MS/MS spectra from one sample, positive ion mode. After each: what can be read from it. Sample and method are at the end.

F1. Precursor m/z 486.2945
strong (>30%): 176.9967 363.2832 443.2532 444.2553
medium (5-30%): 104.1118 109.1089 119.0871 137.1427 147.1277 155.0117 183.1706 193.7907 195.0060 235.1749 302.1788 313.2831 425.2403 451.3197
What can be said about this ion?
Ion formula probably C23H46NNaO6P+. Observed at 7.1 min.

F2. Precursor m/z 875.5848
strong (>30%): 438.2967 [C21H45NO6P+]
medium (5-30%): 274.2250 284.2949 [C18H38NO+] 298.2843 317.1700 [C14H25N2O6+] 342.6998 364.2576 420.2803 421.2847 426.1408 439.2982 453.1673 496.3560 504.3417 544.3353 546.3436 661.4958 812.3760
Identity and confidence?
Ion formula probably C42H89N2O12P2+. Another ion of the same compound would help confirm this. Observed at 7.0 min.

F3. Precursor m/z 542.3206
strong (>30%): 184.0767 [C12H10NO+] 483.2483 [C23H41NaO7P+ (loss of C3H9N)]
medium (5-30%): 86.1045 93.0736 98.9904 104.1106 125.0297 146.9856 153.0545 [C8H9O3+] 185.0868 337.2691 338.2669 377.2520 411.2389 484.2488 526.3261 539.2421 542.3226 [C26H50NNaO7P+ precursor]
Identity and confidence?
Ion formula probably C26H50NNaO7P+. Class: Glycerophospholipids. Observed at 6.6 min.

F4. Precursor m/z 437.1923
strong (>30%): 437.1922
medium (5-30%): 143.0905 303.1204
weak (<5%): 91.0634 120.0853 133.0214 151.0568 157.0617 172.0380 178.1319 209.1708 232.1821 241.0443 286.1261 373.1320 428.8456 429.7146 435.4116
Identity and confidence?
Ion formula probably C24H30NaO6+. This scan alone may not settle the call. Observed at 6.2 min.

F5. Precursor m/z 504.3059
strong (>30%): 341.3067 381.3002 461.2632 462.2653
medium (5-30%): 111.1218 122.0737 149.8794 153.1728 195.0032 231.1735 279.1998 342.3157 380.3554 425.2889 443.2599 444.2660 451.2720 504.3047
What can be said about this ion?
Probably LPE 18:0, C23H48NO7P, as [M+Na]+. Observed at 7.5 min.

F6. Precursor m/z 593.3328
strong (>30%): 180.1022 [C10H14NO2+] 301.1545 [C17H21N2O3+] 302.1586
medium (5-30%): 125.0096 128.0639 234.1566 239.2361 [C16H31O+] 263.1314 284.7895 287.1471 303.1695 [C17H23N2O3+] 304.9599 305.2001 [C21H25N2+] 307.2169 [C21H27N2+] 313.2789 317.1925 509.7224 579.5219
What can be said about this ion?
Ion formula probably C33H45N4O6+. Class: Tetrapyrroles and derivatives. Observed at 7.4 min.
Structure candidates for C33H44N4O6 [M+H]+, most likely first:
- 33% Urobilinogen, CCC1=C(C)C(Cc2[nH]c(Cc3[nH]c(CC4NC(=O)C(C)=C4CC)c(C)c3CCC(=O)O)c(CCC(=O)O)c2C)NC1=O
- 3% CCC1=C(C)C(Cc2[nH]c(Cc3[nH]c(C=C4NC(=O)C(C)C4CC)c(C)c3CCC(O)O)c(CCC(=O)O)c2C)=NC1=O
- 64% something else

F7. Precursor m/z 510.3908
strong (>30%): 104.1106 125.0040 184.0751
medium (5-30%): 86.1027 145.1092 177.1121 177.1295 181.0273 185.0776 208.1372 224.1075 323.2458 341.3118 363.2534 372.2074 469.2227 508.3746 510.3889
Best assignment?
The ion is C26H57NO6P+. Observed at 7.7 min.

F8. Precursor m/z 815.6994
strong (>30%): 184.0754 [C12H10NO+]
medium (5-30%): 89.0641 178.0209 185.0793 272.9501 295.1680 355.1805 357.8491 363.2844 384.2617 401.2396 417.3410 421.2200 506.8329 527.3127 627.5251 [C36H72N2O4P+] 797.6976 815.6948 [C47H96N2O6P+ precursor]
Annotation?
Probably SM 42:1;O2, C47H95N2O6P, as [M+H]+. Observed at 9.0 min.

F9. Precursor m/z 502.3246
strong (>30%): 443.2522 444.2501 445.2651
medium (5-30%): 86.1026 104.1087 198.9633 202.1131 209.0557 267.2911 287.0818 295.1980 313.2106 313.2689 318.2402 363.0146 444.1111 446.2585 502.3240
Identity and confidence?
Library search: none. No formula scored well. Precursor loses C3H9N to 443.2522. Observed at 7.0 min.

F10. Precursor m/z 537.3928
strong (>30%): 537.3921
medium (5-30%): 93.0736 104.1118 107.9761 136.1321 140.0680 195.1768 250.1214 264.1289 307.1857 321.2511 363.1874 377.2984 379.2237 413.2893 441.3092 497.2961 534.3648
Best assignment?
Ion formula probably C35H53O4+. This scan alone may not settle the call. Observed at 9.1 min.

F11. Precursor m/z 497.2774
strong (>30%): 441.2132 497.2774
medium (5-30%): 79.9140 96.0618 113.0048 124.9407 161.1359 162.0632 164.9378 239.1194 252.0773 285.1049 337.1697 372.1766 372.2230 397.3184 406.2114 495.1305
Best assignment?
Ion formula probably C28H43NaO4P+. Another ion of the same compound would help confirm this. Observed at 8.7 min.

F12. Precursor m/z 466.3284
strong (>30%): 294.3158 [C20H40N+]
medium (5-30%): 98.9870 103.1285 295.3179 296.3312 [C20H42N+] 312.3273 [C20H42NO+] 448.3224 463.3119 466.3277 [C23H49NO6P+ precursor]
weak (<5%): 83.0910 115.0170 140.0704 [C7H10NO2+] 143.0835 167.0868 169.0246 185.1021 201.1763 296.2684
What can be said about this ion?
Probably LPE O-18:1, C23H48NO6P, as [M+H]+. Observed at 7.6 min.

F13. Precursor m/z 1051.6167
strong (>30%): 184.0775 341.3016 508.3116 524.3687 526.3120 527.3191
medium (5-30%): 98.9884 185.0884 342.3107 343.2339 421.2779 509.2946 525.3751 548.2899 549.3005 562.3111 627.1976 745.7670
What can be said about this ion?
Ion formula probably C48H97N2O18P2+. This scan alone may not settle the call. Some main peaks are unassigned, so the spectrum may be mixed. Observed at 7.4 min.

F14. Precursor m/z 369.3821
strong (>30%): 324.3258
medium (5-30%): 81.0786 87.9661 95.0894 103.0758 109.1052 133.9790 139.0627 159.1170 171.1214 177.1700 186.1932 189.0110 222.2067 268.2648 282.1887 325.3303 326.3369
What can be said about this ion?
The ion is C23H49N2O+. This scan alone may not settle the call. Some main peaks are unassigned, so the spectrum may be mixed. Observed at 8.0 min.

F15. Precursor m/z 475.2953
strong (>30%): 251.0472 [C12H12O4P+] 307.1092 [C16H20O4P+] 363.1721 [C20H28O4P+]
medium (5-30%): 146.1285 147.1198 161.1357 175.0196 250.8573 252.0518 308.1126 309.1172 325.1283 341.3108 364.1764 473.3204
weak (<5%): 95.0882 191.1542 222.7820
Which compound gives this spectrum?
The ion is C28H44O4P+. This scan alone may not settle the call. Observed at 8.7 min.
Structure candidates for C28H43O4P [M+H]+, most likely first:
- 24% CC(C)(C)CC(C)(C)c1ccc(OP(=O)(O)Oc2ccc(C(C)(C)CC(C)(C)C)cc2)cc1
- 11% bis(2,4-ditert-butylphenyl) hydrogen phosphate, CC(C)(C)c1ccc(OP(=O)(O)Oc2ccc(C(C)(C)C)cc2C(C)(C)C)c(C(C)(C)C)c1
- 5% bis(4-tert-butylphenyl) 2-ethylhexyl phosphate, CCCCC(CC)COP(=O)(Oc1ccc(C(C)(C)C)cc1)Oc1ccc(C(C)(C)C)cc1
- 60% something else

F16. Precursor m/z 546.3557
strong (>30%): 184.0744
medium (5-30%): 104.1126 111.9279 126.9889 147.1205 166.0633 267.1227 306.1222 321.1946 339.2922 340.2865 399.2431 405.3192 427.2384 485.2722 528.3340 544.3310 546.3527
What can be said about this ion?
Ion formula probably C28H53NO7P+. Observed at 6.9 min.

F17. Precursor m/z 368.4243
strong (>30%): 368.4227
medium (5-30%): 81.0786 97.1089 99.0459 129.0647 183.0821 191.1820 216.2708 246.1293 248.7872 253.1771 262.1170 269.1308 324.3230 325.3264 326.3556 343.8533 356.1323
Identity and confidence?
Ion formula probably C25H54N+. This scan alone may not settle the call. Observed at 10.0 min.

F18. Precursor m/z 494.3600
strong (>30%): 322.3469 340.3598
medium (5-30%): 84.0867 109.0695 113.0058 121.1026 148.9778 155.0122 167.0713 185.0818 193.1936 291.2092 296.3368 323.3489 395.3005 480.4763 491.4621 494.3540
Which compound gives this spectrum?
A weak lead: LPE O-20:1, C25H52NO6P, [M+H]+. Observed at 8.4 min.

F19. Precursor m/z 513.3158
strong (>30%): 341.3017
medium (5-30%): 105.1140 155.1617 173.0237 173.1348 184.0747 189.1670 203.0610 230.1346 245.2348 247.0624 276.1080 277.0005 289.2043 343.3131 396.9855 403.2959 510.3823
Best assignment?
The ion is C24H50O9P+. This scan alone may not settle the call. Observed at 7.8 min.

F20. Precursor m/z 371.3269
strong (>30%): 268.2643 [C17H34NO+]
medium (5-30%): 95.0912 105.0744 109.1057 122.1097 133.1029 145.1024 147.0818 147.1192 187.1441 [C9H19N2O2+] 201.1650 [C15H21+] 245.1511 269.2679 273.1830 281.1984 301.2193 337.2473 355.2578
Best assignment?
Ion formula probably C21H43N2O3+. Observed at 6.2 min.

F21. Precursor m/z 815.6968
strong (>30%): 184.0762 [C12H10NO+]
medium (5-30%): 126.0854 164.0100 [C4H7NO4P+] 164.9226 183.8305 185.0770 186.0815 237.0094 274.1201 [C12H21NO4P+] 357.7094 401.1713 418.3481 [C30H44N+] 537.3813 537.7477 538.3950 552.5366 [C35H70NO3+] 719.5438 815.7019 [C47H96N2O6P+ precursor]
Best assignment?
Probably SM 42:1;O2, C47H95N2O6P, as [M+H]+. Observed at 9.5 min.

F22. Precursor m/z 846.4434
strong (>30%): 119.0889 415.2103 [C24H31O6+] 437.1942 [C26H29O6+]
medium (5-30%): 120.0911 129.0555 [C6H9O3+] 135.0826 147.0672 [C9H9NO+•] 180.9017 243.0979 267.7073 416.2079 [C23H30NO6+] 424.2025 [C29H28O3+•] 431.2076 [C24H31O7+] 438.1909 [C25H28NO6+] 453.1677 [C29H25O5+] 489.2431 [C34H33O3+] 551.8237 619.1833 [C33H31O12+]
Identity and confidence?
Ion formula probably C48H64NO12+. Another ion of the same compound would help confirm this. Observed at 6.2 min.

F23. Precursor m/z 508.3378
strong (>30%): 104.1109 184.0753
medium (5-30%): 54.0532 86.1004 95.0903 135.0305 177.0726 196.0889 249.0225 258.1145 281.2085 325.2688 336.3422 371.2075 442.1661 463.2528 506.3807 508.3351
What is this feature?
Probably LPC 17:1, C25H50NO7P, as [M+H]+. Observed at 6.7 min.

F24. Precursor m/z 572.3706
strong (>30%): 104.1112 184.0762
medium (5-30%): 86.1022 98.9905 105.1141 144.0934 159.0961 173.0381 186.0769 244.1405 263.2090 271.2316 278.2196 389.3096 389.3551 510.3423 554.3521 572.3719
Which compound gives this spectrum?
Ion C30H55NO7P+, likely [M+H]+ of C30H54NO7P; structure open. Observed at 7.1 min.

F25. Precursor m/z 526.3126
strong (>30%): 341.3053 [C21H41O3+]
medium (5-30%): 95.0925 101.0120 104.1099 106.9172 155.0124 155.1521 181.0972 220.1438 237.1105 247.1346 300.2541 [C17H34NO3+] 340.1588 344.2183 [C14H35NO6P+] 354.3072 444.1956 451.2281 469.2688
Best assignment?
Probably LPS 18:0, C24H48NO9P, as [M+H]+. Observed at 7.2 min.

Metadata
Organism or sample type: Mus musculus
MS platform: maXis
Genotype: specific pathogen free
Extract: methanol-water (1:1)
Sex: female
Method: extraction methanol-water (1:1); C18 positive ESI
Health: healthy
Study: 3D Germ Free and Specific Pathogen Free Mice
